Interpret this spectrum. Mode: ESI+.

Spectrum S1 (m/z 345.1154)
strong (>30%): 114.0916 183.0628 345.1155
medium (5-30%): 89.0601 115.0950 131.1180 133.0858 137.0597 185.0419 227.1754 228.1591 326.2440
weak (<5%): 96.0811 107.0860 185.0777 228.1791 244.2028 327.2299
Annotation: Fragments with one fitting formula: 133.0858 C6H13O3+, 131.1180 C6H15N2O+, 114.0916 C6H12NO+, 89.0601 C4H9O2+. Formula: undetermined. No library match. Eluted at 85 s.

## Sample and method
Species: Euphorbiaceae
MS platform: Q-Exactive Plus
Preparation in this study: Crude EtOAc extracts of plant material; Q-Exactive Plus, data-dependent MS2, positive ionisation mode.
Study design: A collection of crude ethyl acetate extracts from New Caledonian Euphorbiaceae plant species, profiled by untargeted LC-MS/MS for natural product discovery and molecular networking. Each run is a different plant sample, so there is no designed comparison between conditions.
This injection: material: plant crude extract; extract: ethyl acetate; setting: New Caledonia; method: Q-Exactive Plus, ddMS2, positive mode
Title: New Caledonian Euphorbiaceae part1
Accession: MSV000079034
